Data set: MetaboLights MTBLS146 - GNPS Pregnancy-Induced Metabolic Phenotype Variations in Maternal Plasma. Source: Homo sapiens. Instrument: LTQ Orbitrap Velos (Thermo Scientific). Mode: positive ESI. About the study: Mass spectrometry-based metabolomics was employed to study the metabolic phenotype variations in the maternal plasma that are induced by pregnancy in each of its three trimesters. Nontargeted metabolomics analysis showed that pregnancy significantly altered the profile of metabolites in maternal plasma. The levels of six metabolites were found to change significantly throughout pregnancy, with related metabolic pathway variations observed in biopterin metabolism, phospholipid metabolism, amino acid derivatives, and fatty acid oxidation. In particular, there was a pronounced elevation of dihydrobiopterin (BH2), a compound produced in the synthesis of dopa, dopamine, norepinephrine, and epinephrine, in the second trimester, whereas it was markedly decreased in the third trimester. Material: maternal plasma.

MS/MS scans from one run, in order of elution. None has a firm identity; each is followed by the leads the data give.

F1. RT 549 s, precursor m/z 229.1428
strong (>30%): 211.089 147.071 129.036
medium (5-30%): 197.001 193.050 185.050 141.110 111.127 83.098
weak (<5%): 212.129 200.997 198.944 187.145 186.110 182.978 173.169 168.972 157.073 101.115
Best ion formula, uncertain: C12H21O4+. A better scan would help confirm this. Some main peaks are unassigned, so the spectrum may be mixed.

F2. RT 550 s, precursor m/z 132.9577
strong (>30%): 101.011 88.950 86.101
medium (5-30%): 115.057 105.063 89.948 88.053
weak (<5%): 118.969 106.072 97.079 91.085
Reads as inorganic or metal-containing ion. A better scan would help confirm this. Confidence 0.69.

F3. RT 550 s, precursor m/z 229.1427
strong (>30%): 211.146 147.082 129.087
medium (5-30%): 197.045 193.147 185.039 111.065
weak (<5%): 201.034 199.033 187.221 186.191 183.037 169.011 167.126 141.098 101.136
Best ion formula, uncertain: C12H21O4+. A better scan would help confirm this. Some main peaks are unassigned, so the spectrum may be mixed.

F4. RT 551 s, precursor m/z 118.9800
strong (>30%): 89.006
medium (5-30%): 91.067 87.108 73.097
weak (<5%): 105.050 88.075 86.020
Reads as inorganic or metal-containing ion. A better scan would help confirm this. Confidence 0.78.

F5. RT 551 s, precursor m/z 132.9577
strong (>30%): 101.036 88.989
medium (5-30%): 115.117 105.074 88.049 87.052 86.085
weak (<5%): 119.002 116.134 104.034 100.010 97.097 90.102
Reads as inorganic or metal-containing ion. A better scan would help confirm this. Confidence 0.74.

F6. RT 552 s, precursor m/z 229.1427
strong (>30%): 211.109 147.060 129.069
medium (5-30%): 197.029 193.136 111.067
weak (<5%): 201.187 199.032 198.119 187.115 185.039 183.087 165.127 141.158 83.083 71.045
Best ion formula, uncertain: C12H21O4+. A better scan would help confirm this. Some main peaks are unassigned, so the spectrum may be mixed.

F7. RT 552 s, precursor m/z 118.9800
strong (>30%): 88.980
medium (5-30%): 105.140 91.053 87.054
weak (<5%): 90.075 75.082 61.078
Reads as inorganic or metal-containing ion. A better scan would help confirm this. Confidence 0.78.

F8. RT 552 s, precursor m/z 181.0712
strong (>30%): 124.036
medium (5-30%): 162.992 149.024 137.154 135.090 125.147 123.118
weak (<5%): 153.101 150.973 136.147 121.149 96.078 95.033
Best ion formula, uncertain: C7H9N4O2+. A better scan would help confirm this. Some main peaks are unassigned, so the spectrum may be mixed.

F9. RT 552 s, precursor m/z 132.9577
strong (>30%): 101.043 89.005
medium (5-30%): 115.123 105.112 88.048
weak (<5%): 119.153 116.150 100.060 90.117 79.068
Reads as inorganic or metal-containing ion. A better scan would help confirm this. Confidence 0.74.

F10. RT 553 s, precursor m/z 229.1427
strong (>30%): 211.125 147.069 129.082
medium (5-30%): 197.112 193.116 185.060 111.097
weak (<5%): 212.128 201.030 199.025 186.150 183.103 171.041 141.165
Best ion formula, uncertain: C12H21O4+. Some main peaks are unassigned, so the spectrum may be mixed.

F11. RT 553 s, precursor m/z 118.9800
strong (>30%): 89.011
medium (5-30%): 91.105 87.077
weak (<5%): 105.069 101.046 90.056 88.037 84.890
Reads as inorganic or metal-containing ion. A better scan would help confirm this. Confidence 0.78.

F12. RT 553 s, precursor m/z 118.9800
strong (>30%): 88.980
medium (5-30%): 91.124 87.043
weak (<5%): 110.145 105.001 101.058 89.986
Reads as inorganic or metal-containing ion. A better scan would help confirm this. Confidence 0.78.

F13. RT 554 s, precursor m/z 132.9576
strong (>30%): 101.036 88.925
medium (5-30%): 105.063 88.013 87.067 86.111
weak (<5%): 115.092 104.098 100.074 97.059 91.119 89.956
Reads as inorganic or metal-containing ion. A better scan would help confirm this. Confidence 0.77.

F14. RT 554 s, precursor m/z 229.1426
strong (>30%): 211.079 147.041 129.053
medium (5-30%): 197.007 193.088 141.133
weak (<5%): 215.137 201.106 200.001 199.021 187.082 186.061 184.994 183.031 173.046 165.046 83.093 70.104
Best ion formula, uncertain: C12H21O4+. A better scan would help confirm this. Some main peaks are unassigned, so the spectrum may be mixed.

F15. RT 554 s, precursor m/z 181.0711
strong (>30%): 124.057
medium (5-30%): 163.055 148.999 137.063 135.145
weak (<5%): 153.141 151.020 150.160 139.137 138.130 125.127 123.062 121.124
Best ion formula, uncertain: C7H9N4O2+. A better scan would help confirm this. Some main peaks are unassigned, so the spectrum may be mixed.

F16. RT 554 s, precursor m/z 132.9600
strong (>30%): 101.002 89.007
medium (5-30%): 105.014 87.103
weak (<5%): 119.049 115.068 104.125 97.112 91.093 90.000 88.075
Reads as inorganic or metal-containing ion. A better scan would help confirm this. Confidence 0.78.

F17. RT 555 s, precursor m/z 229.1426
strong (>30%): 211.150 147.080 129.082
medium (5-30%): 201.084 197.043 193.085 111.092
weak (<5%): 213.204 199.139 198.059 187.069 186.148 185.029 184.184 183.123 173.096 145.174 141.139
Best ion formula, uncertain: C12H21O4+. A better scan would help confirm this. Some main peaks are unassigned, so the spectrum may be mixed.

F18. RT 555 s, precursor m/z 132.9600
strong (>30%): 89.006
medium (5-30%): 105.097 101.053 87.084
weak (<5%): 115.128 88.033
Reads as inorganic or metal-containing ion. A better scan would help confirm this. Confidence 0.78.

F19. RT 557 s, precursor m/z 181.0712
strong (>30%): 148.973 124.036
medium (5-30%): 163.079 153.162 151.117 135.059
weak (<5%): 152.125 150.048 139.100 137.060 136.090 125.083 [C5H9N4+] 123.099
Best ion formula, uncertain: C7H9N4O2+. A better scan would help confirm this. Confidence 0.74.
Possible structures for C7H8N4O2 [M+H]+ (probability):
- Theophylline, Cn1c(=O)c2[nH]cnc2n(C)c1=O, p=27%
- Paraxanthine, Cn1c(O)nc2ncn(C)c2c1=O, p=7%
- Cn1c2ncnc-2c(O)n(C)c1=O, p=4%
- other, p=62%
